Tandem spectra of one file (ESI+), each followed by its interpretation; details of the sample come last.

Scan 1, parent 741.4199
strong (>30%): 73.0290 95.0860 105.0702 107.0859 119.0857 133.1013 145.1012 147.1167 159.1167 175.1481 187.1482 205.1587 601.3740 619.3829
By mass alone: 159.1167 C12H15+, 147.1167 C11H15+, 145.1012 C11H13+, 133.1013 C10H13+, 119.0857 C9H11+, 107.0859 C8H11+, 105.0702 C8H9+, 95.0860 C7H11+. No confident formula. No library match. It comes off at 10.6 min.

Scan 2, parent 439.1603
strong (>30%): 219.1128 [C12H15N2O2+] 247.1076 [C13H15N2O3+] 362.1134 [C20H16N3O4+] 421.1506 [C22H21N4O5+]
medium (5-30%): 107.0495 [C7H7O+] 107.0859 [C8H11+] 130.0653 [C9H8N+] 135.0805 [C9H11O+] 150.0913 [C9H12NO+] 159.0553 [C9H7N2O+] 160.0755 [C10H10NO+] 188.0706 [C11H10NO2+] 218.0920 [C11H12N3O2+] 421.2980
[M+H]+ of C22H22N4O6; a weak lead is O-thaxtomin A, CN1C(=O)C(O)(Cc2ccccc2O)N(C)C(=O)C1Cc1c[nH]c2cccc([N+](=O)[O-])c12 or something close to it. Likely class: Carboxylic acids and derivatives. It comes off at 10.6 min.

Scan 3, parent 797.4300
strong (>30%): 85.0290 [C4H5O2+] 109.0287 [C6H5O2+] 127.0391 [C6H7O3+] 157.1012 [C12H13+] 187.0601 [C8H11O5+] 205.0706 [C8H13O6+] 253.1950 [C19H25+] 271.2055 [C19H27O+]
medium (5-30%): 81.0341 [C5H5O+] 97.0289 [C5H5O2+] 121.1013 [C9H13+] 147.1168 [C11H15+] 159.1168 [C12H15+] 779.4211 [C41H63O14+]
Likely formula C41H64O15 ([M+H]+, ion C41H65O15+). Likely class: Steroids and steroid derivatives. It comes off at 10.7 min.

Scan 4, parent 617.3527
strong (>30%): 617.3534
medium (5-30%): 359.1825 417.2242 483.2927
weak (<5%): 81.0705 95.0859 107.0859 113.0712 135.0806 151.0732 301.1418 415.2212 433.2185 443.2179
By mass alone: 135.0806 C9H11O+, 113.0712 C5H9N2O+, 107.0859 C8H11+, 95.0859 C7H11+. No confident formula. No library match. It comes off at 10.8 min.

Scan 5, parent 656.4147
strong (>30%): 93.0704 [C7H9+] 95.0860 [C7H11+] 107.0860 [C8H11+] 176.1070 [C11H14NO+] 177.1148 206.1175 [C12H16NO2+] 624.3893 [C37H54NO7+]
medium (5-30%): 81.0705 [C6H9+] 91.0548 [C7H7+] 105.0703 [C8H9+] 133.0891 [C9H11N+•] 133.1016 [C10H13+] 178.1229 [C11H16NO+] 216.1383 [C14H18NO+]
Ion formula probably C38H58NO8+. It comes off at 10.8 min.

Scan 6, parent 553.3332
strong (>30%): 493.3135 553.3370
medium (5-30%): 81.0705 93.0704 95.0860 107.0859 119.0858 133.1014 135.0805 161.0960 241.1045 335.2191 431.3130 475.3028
Losses from the precursor: C2H4O2 to 493.3135. By mass alone: 161.0960 C11H13O+, 135.0805 C9H11O+, 133.1014 C10H13+, 119.0858 C9H11+, 107.0859 C8H11+, 95.0860 C7H11+, 93.0704 C7H9+, 81.0705 C6H9+. Ranked ion formulas (unconfirmed): C28H50NaO9+ 0.12. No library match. It comes off at 10.8 min.

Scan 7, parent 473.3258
strong (>30%): 157.1012 [C12H13+] 253.1951 [C19H25+] 254.1983 271.2055 [C19H27O+] 272.2088 396.2978 456.3207
medium (5-30%): 95.0497 [C6H7O+] 95.0860 [C7H11+] 107.0859 [C8H11+] 121.1014 [C9H13+] 147.1169 [C11H15+] 158.1046 159.1168 [C12H15+]
Likely formula C29H44O5 ([M+H]+, ion C29H45O5+). It comes off at 10.9 min.
Chance of each structure for C29H44O5 [M+H]+: CC(=O)OC1CCC2(C)C(=CCC3C2CCC2(C)C3CC3OC4(CC(C)CO4)C(O)C(C)C32)C1 0.15 | something else 0.85

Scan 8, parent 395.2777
strong (>30%): 79.0548 [C6H7+] 81.0705 [C6H9+] 93.0703 [C7H9+] 95.0860 [C7H11+] 105.0702 [C8H9+] 107.0859 [C8H11+] 109.1014 [C8H13+] 117.0548 [C5H9O3+] 119.0857 [C9H11+] 121.1014 [C9H13+] 131.0856 [C10H11+] 133.1012 [C10H13+] 145.1012 [C11H13+] 261.2211 [C18H29O+]
Likely formula C23H38O5 ([M+H]+, ion C23H39O5+). Likely class: Glycerolipids. It comes off at 11.0 min.

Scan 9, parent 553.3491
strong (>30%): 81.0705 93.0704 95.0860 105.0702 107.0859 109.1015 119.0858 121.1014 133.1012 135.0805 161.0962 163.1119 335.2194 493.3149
By mass alone: 163.1119 C11H15O+, 135.0805 C9H11O+, 133.1012 C10H13+, 121.1014 C9H13+, 119.0858 C9H11+, 109.1015 C8H13+, 107.0859 C8H11+, 105.0702 C8H9+, 95.0860 C7H11+, 93.0704 C7H9+. Ranked ion formulas (unconfirmed): C27H54O9P+ 0.44; C32H50NaO6+ 0.08. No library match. It comes off at 11.0 min.

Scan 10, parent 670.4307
strong (>30%): 93.0704 [C7H9+] 95.0860 [C7H11+] 176.1070 [C11H14NO+] 177.1148 206.1176 [C12H16NO2+] 638.4055 [C38H56NO7+]
medium (5-30%): 81.0705 [C6H9+] 105.0703 [C8H9+] 107.0859 [C8H11+] 119.0857 [C9H11+] 133.0886 178.1227 [C11H16NO+] 216.1383 [C14H18NO+] 620.3942 [C38H54NO6+]
Ion formula probably C39H60NO8+. It comes off at 11.0 min.

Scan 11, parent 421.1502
strong (>30%): 188.0706 [C11H10NO2+] 219.1128 [C12H15N2O2+] 247.1076 [C13H15N2O3+] 361.2346
medium (5-30%): 116.0708 [C5H10NO2+] 130.0652 [C9H8N+] 150.0913 [C9H12NO+] 160.0756 [C10H10NO+] 176.0706 [C10H10NO2+] 193.0972 [C10H13N2O2+] 211.1077 [C10H15N2O3+] 245.0919 [C13H13N2O3+] 278.1861 421.1557 [precursor]
Likely formula C22H20N4O5 ([M+H]+, ion C22H21N4O5+). Likely class: Carboxylic acids and derivatives. It comes off at 11.1 min.
Chance of each structure: CN1C(=O)C(Cc2c[nH]c3cccc([N+](=O)[O-])c23)N(C)C(=O)C1=Cc1cccc(O)c1 as [M+H]+ (in silico) 0.19 | Thaxtomin A, CN1C(=O)C(O)(Cc2cccc(O)c2)N(C)C(=O)C1Cc1c[nH]c2cccc([N+](=O)[O-])c12 as [M+H-H2O]+ 0.06 | something else 0.75

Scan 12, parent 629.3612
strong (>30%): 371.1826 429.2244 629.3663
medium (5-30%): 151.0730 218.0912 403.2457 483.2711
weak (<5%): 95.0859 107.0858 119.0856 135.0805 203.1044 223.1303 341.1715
By mass alone: 135.0805 C9H11O+, 107.0858 C8H11+. No confident formula. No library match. It comes off at 11.2 min.

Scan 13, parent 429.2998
strong (>30%): 85.0653 [C5H9O+] 145.1012 [C11H13+] 287.2003 [C19H27O2+] 288.2037 412.2929
medium (5-30%): 81.0704 [C6H9+] 95.0860 [C7H11+] 105.0702 [C8H9+] 107.0859 [C8H11+] 113.0600 [C6H9O2+] 146.1045 252.1826 270.1932 394.2821
Likely formula C27H40O4 ([M+H]+, ion C27H41O4+). It comes off at 11.2 min.

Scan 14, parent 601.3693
strong (>30%): 361.1982 [C19H30NaO5+] 419.2400 [C22H36NaO6+] 601.3711 [precursor]
medium (5-30%): 531.3286 [C29H48NaO7+]
weak (<5%): 93.0703 95.0859 [C7H11+] 107.0858 [C8H11+] 135.0805 [C9H11O+] 317.1716
Likely formula C33H54O8 ([M+Na]+, ion C33H54NaO8+). It comes off at 11.2 min.

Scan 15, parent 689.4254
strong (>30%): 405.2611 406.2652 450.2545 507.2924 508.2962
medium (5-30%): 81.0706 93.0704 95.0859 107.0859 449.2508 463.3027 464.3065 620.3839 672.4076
By mass alone: 107.0859 C8H11+, 95.0859 C7H11+, 93.0704 C7H9+. No confident formula. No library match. It comes off at 11.2 min.

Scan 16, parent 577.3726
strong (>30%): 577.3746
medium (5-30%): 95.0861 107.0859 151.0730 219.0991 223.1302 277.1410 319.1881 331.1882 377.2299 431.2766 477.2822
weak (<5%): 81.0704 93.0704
By mass alone: 107.0859 C8H11+, 95.0861 C7H11+, 93.0704 C7H9+, 81.0704 C6H9+. No confident formula. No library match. It comes off at 11.3 min.

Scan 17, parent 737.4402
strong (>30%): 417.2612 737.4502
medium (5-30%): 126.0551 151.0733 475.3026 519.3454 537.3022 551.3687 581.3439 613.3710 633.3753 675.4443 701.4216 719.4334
Losses from the precursor: 2 H2O to 701.4216. By mass alone: 126.0551 C6H8NO2+. No confident formula. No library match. It comes off at 11.3 min.

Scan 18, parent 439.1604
strong (>30%): 219.1128 [C12H15N2O2+] 247.1076 [C13H15N2O3+] 362.1133 [C20H16N3O4+] 421.1504 [C22H21N4O5+]
medium (5-30%): 81.0704 [C6H9+] 93.0704 [C7H9+] 95.0860 [C7H11+] 107.0495 [C7H7O+] 107.0858 [C8H11+] 109.1015 [C8H13+] 159.0552 [C9H7N2O+] 188.0705 [C11H10NO2+] 218.0923 [C11H12N3O2+] 407.2402
[M+H]+ of C22H22N4O6; a weak lead is O-thaxtomin A, CN1C(=O)C(O)(Cc2ccccc2O)N(C)C(=O)C1Cc1c[nH]c2cccc([N+](=O)[O-])c12 or something close to it. Likely class: Carboxylic acids and derivatives. It comes off at 11.4 min.

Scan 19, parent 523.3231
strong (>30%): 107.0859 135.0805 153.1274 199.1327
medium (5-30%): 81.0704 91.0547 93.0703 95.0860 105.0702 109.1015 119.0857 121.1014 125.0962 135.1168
By mass alone: 153.1274 C10H17O+, 135.1168 C10H15+, 135.0805 C9H11O+, 125.0962 C8H13O+, 121.1014 C9H13+, 119.0857 C9H11+, 109.1015 C8H13+, 107.0859 C8H11+, 105.0702 C8H9+, 95.0860 C7H11+, 93.0703 C7H9+, 91.0547 C7H7+, 81.0704 C6H9+. Ranked ion formulas (unconfirmed): C24H47N2O10+ 0.15. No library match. It comes off at 11.4 min.

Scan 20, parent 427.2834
strong (>30%): 95.0860 [C7H11+] 145.1012 [C11H13+] 269.1898 [C19H25O+] 287.2004 [C19H27O2+]
medium (5-30%): 81.0705 [C6H9+] 93.0704 [C7H9+] 105.0702 [C8H9+] 107.0858 [C8H11+] 119.0857 [C9H11+] 133.1012 [C10H13+] 159.1168 [C12H15+] 161.0961 [C11H13O+] 173.1325 [C13H17+] 411.2893
Ion formula probably C27H39O4+. Possibly formed in the source. It comes off at 11.5 min.

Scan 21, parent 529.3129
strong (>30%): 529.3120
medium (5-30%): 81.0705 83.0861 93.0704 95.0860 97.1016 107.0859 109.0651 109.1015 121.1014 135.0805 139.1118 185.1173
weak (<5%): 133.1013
By mass alone: 139.1118 C9H15O+, 135.0805 C9H11O+, 133.1013 C10H13+, 121.1014 C9H13+, 109.1015 C8H13+, 109.0651 C7H9O+, 107.0859 C8H11+, 97.1016 C7H13+, 95.0860 C7H11+, 93.0704 C7H9+, 83.0861 C6H11+. No confident formula. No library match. It comes off at 11.6 min.

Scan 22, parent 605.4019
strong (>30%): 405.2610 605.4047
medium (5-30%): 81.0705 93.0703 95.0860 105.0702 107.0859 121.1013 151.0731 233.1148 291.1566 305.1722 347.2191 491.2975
By mass alone: 121.1013 C9H13+, 107.0859 C8H11+, 105.0702 C8H9+, 95.0860 C7H11+, 93.0703 C7H9+. Ranked ion formulas (unconfirmed): C33H58NaO8+ 0.32. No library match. It comes off at 11.6 min.

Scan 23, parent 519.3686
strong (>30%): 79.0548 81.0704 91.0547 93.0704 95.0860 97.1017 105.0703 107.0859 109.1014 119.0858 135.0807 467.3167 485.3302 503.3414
By mass alone: 135.0807 C9H11O+, 119.0858 C9H11+, 109.1014 C8H13+, 107.0859 C8H11+, 105.0703 C8H9+, 97.1017 C7H13+, 95.0860 C7H11+, 93.0704 C7H9+, 91.0547 C7H7+, 81.0704 C6H9+, 79.0548 C6H7+. No confident formula. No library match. It comes off at 11.6 min.

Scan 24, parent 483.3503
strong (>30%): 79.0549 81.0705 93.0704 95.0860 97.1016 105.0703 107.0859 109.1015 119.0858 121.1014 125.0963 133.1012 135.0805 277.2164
By mass alone: 135.0805 C9H11O+, 133.1012 C10H13+, 125.0963 C8H13O+, 121.1014 C9H13+, 119.0858 C9H11+, 109.1015 C8H13+, 107.0859 C8H11+, 105.0703 C8H9+, 97.1016 C7H13+, 95.0860 C7H11+, 93.0704 C7H9+, 81.0705 C6H9+. Ranked ion formulas (unconfirmed): C28H51O4S+ 0.40. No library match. It comes off at 11.6 min.

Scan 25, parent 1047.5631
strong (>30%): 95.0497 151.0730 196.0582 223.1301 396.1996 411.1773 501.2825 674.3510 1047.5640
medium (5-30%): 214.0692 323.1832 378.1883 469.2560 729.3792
By mass alone: 95.0497 C6H7O+. No confident formula. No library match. It comes off at 11.7 min.

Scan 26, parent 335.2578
strong (>30%): 81.0705 [C6H9+] 93.0704 [C7H9+] 95.0860 [C7H11+] 221.0378 222.0219 289.1003 335.2576 [precursor]
medium (5-30%): 79.0548 [C6H7+] 91.0547 [C7H7+] 107.0859 [C8H11+] 109.1015 [C8H13+] 121.1014 [C9H13+] 218.1175 289.1902
Ion formula C21H35O3+; adduct and structure open. It comes off at 11.7 min.
Chance of each structure for C21H34O3 [M+H]+: CC12CC(CO)C(=O)CC1CCC1C2CCC2(C)C1CCC2(C)O 0.09 | 11-Keto-pregnanediol, CC(O)C1CCC2C3CCC4CC(O)CCC4(C)C3C(=O)CC12C 0.06 | something else 0.85

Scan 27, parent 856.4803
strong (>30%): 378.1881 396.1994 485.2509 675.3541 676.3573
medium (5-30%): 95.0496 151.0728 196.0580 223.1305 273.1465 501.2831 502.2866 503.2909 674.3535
By mass alone: 95.0496 C6H7O+. No confident formula. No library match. It comes off at 11.9 min.

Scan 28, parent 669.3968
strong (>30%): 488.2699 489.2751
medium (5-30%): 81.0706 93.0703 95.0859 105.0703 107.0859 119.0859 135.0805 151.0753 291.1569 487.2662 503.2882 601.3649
By mass alone: 135.0805 C9H11O+, 119.0859 C9H11+, 107.0859 C8H11+, 105.0703 C8H9+, 95.0859 C7H11+, 93.0703 C7H9+. No confident formula. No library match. It comes off at 12.0 min.

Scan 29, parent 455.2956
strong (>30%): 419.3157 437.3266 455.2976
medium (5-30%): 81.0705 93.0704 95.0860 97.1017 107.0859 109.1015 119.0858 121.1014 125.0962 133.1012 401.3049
By mass alone: 133.1012 C10H13+, 125.0962 C8H13O+, 121.1014 C9H13+, 119.0858 C9H11+, 109.1015 C8H13+, 107.0859 C8H11+, 97.1017 C7H13+, 95.0860 C7H11+, 93.0704 C7H9+, 81.0705 C6H9+. No confident formula. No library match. It comes off at 12.0 min.

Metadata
Source: Streptomyces scabies
Acquired on: Q Exactive
Medium: OBA
Extract: methanol
Genotype: knockout
Title: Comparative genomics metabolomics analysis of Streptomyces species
